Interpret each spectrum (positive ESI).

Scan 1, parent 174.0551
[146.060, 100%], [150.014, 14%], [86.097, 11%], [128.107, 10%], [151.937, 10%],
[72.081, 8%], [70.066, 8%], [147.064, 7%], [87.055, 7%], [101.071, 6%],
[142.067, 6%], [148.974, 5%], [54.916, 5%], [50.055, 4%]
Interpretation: Composition C10H8NO2+; not identified further. This scan alone may not settle the call. Estimated probability 0.97. Eluted at 2.4 min.
Annotated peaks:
146.060: C9H8NO+ (CO lost)
Ranked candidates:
N-Phenylmaleimide, O=C1C=CC(=O)N1c1ccccc1 as [M+H]+: 0.08
(2-oxo-2,3-dihydro-1H-indol-3-yl)acetic acid, O=C(O)CC1C(O)=Nc2ccccc21 as [M+H-H2O]+: 0.05
none of these: 0.87

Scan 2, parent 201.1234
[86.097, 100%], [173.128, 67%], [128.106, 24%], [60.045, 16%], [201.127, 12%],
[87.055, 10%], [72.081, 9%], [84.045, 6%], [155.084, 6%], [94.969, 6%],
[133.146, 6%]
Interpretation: Likely formula C9H16N2O3 ([M+H]+, ion C9H17N2O3+). Estimated probability 0.86. Eluted at 3.0 min.
Annotated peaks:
60.045: C2H6NO+
72.081: C4H10N+
84.045: C4H6NO+
86.097: C5H12N+
87.055: C3H7N2O+
128.106: C7H14NO+ (C2H3NO2 lost)
173.128: C8H17N2O2+ (CO lost)
Ranked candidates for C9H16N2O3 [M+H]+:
Cyclo-(Ile-Ser), CCC(C)C1NC(=O)C(CO)NC1=O: 0.21
CC(C)CC1N=C(O)C(CO)N=C1O: 0.19
none of these: 0.60

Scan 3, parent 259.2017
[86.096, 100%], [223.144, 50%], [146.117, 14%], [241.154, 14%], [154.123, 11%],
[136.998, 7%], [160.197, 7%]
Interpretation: Likely Leu-leu-ome, COC(=O)C(CC(C)C)NC(=O)C(N)CC(C)C or a close isomer (C13H26N2O3, [M+H]+). Estimated probability 0.72. Eluted at 3.1 min.
Annotated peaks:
86.096: C5H12N+
146.117: C7H16NO2+
154.123: C9H16NO+
Ranked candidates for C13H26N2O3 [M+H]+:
Leu-leu-ome, COC(=O)C(CC(C)C)NC(=O)C(N)CC(C)C: 0.48
none of these: 0.52

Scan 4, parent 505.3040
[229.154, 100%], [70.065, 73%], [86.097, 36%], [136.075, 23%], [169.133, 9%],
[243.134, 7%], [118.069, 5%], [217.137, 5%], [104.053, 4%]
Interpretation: [M+H]+ of C26H40N4O6; a weak lead is CCC(C)C(NC(=O)C1CCCN1C(=O)C(NC(=O)C(N)Cc1ccc(O)cc1)C(C)CC)C(=O)O or something close to it. Estimated probability 0.53. Eluted at 3.1 min.
Annotated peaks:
70.065: C4H8N+
86.097: C5H12N+
136.075: C8H10NO+
169.133: C9H17N2O+
229.154: C11H21N2O3+
243.134: C11H19N2O4+

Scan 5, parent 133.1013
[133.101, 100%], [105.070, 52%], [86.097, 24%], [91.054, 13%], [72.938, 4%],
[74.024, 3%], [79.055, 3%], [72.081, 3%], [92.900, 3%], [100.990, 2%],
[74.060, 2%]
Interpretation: Precursor loses C2H4 to 105.070, C3H6 to 91.054. Low-mass fragments fit 105.070 C8H9+, 91.054 C7H7+, 79.055 C6H7+. Eluted at 3.2 min.

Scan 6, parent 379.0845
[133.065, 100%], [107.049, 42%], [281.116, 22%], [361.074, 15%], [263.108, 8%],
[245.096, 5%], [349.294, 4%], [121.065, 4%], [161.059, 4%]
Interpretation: [M+H]+ of C18H18O7S; a weak lead is Enterolactone 3''-sulfate, O=C1OCC(Cc2cccc(OS(=O)(=O)O)c2)C1Cc1cccc(O)c1 or something close to it. Estimated probability 0.52. Eluted at 3.7 min.
Annotated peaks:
107.049: C7H7O+
121.065: C8H9O+
133.065: C9H9O+
161.059: C10H9O2+
281.116: C18H17O3+ (H2O4S lost)
361.074: C18H17O6S+ (H2O lost)
Ranked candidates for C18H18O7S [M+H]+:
Enterolactone 3'-sulfate, O=C1OCC(Cc2cccc(O)c2)C1Cc1cccc(OS(=O)(=O)O)c1: 0.30
Enterolactone 3''-sulfate, O=C1OCC(Cc2cccc(OS(=O)(=O)O)c2)C1Cc1cccc(O)c1: 0.22
none of these: 0.48

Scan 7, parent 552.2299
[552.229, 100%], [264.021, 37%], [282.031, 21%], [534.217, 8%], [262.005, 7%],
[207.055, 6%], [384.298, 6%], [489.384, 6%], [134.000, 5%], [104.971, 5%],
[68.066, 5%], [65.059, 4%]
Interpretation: Candidate ion formulas, none certain: C20H40N3NaO11P+, score 0.44. Eluted at 3.8 min.

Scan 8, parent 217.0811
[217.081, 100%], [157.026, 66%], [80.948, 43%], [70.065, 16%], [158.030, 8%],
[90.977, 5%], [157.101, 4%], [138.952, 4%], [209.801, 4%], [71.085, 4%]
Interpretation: Low-mass fragments fit 157.101 C12H13+, 70.065 C4H8N+. Eluted at 4.0 min.

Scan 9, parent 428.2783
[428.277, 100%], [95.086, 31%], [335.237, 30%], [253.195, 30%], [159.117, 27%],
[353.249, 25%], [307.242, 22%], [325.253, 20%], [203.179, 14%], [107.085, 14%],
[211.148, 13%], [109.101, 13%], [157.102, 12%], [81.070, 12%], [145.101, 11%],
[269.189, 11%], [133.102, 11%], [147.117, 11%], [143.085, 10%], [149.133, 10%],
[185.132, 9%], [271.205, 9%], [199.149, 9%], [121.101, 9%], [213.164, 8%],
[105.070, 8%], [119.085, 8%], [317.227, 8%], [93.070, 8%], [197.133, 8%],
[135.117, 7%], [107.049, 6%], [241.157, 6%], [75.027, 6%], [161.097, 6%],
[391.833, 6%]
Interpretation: [M+H-2H2O]+ of C26H41NO6; a weak lead is Glyco-delta22-omega-muricholic acid, CC(C=CC(=O)NCC(=O)O)C1CCC2C3C(O)C(O)C4CC(O)CCC4(C)C3CCC12C or something close to it. Estimated probability 0.57. Eluted at 4.2 min.
Annotated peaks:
81.070: C6H9+
93.070: C7H9+
95.086: C7H11+
105.070: C8H9+
107.049: C7H7O+
107.085: C8H11+
109.101: C8H13+
119.085: C9H11+
121.101: C9H13+
133.102: C10H13+
135.117: C10H15+
143.085: C11H11+
145.101: C11H13+
147.117: C11H15+
149.133: C11H17+
157.102: C12H13+
159.117: C12H15+
161.097: C11H13O+
185.132: C14H17+
197.133: C15H17+
199.149: C15H19+
203.179: C15H23+
211.148: C16H19+
213.164: C16H21+
253.195: C19H25+
269.189: C19H25O+
271.205: C19H27O+
307.242: C23H31+
317.227: C24H29+
325.253: C23H33O+
335.237: C24H31O+ (C2H7NO3 lost)
353.249: C24H33O2+ (C2H5NO2 lost)
428.277: precursor

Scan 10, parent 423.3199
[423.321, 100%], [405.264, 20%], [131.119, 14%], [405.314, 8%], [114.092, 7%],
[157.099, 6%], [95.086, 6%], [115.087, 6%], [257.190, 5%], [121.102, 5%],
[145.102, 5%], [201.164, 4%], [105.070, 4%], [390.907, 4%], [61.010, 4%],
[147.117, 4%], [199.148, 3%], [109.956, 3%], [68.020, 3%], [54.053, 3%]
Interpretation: Tentative composition C24H43N2O4+. This scan alone may not settle the call. Estimated probability 0.81. Eluted at 4.9 min.
Annotated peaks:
95.086: C7H11+
105.070: C8H9+
114.092: C6H12NO+
115.087: C5H11N2O+
121.102: C9H13+
131.119: C6H15N2O+
145.102: C11H13+
147.117: C11H15+
199.148: C15H19+
201.164: C15H21+
423.321: precursor

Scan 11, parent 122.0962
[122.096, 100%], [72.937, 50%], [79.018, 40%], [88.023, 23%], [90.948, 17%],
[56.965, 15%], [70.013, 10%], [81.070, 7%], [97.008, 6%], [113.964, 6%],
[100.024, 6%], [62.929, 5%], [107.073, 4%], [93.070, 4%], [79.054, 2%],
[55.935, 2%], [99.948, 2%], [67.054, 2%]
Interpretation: Composition C8H12N+; not identified further. This scan alone may not settle the call. Some main peaks are unassigned, so the spectrum may be mixed. Eluted at 5.4 min.

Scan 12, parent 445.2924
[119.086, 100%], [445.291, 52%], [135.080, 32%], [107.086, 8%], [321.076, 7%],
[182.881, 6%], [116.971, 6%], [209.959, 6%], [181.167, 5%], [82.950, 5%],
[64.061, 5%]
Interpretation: Low-mass fragments fit 135.080 C9H11O+, 119.086 C9H11+, 107.086 C8H11+. Eluted at 5.5 min.

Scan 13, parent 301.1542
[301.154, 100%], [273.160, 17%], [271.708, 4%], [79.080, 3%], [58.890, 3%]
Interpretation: Likely formula C17H20N2O3 ([M+H]+, ion C17H21N2O3+). Estimated probability 0.78. Eluted at 6.6 min.
Annotated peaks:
273.160: C16H21N2O2+ (CO lost)
301.154: precursor

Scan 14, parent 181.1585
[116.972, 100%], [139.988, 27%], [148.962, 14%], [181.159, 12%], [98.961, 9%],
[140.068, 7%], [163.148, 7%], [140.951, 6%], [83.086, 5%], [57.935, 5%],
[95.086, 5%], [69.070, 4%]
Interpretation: Composition C12H21O+; not identified further. Some main peaks are unassigned, so the spectrum may be mixed. Eluted at 7.0 min.

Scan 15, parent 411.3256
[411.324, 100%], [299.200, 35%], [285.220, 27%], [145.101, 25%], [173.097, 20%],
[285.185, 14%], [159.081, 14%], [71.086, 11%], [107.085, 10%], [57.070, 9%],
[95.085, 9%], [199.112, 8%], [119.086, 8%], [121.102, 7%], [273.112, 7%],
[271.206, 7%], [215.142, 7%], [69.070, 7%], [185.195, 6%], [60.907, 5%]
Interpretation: Tentative composition C28H43O2+. Estimated probability 0.80. Eluted at 7.0 min.
Annotated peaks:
57.070: C4H9+
69.070: C5H9+
71.086: C5H11+
95.085: C7H11+
107.085: C8H11+
119.086: C9H11+
121.102: C9H13+
145.101: C11H13+
159.081: C11H11O+
199.112: C14H15O+
271.206: C19H27O+
285.185: C19H25O2+
285.220: C20H29O+
299.200: C20H27O2+
411.324: precursor
Ranked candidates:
CC(C)CCCC(C)C1CCC2C3C=CC4=CC(=O)C5OC5(C)C4(C)C3CCC12C as [M+H]+: 0.08
Ananstrep C, CC(C)C(C)C=CC(C)C1CCC2C3=C(CCC21C)C1(C)CCC(O)CC12OC2C3O as [M+H-H2O]+: 0.08
none of these: 0.84

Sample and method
Species: Rattus norvegicus
Acquired on: Q Exactive
Preparation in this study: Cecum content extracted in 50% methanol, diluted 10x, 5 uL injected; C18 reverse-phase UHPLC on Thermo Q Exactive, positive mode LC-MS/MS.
Setting: site NY
Extract: 50% MeOH
Method: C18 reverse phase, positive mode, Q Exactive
Material: cecum
Project: CMI - SEED - Cecum Metabolomics
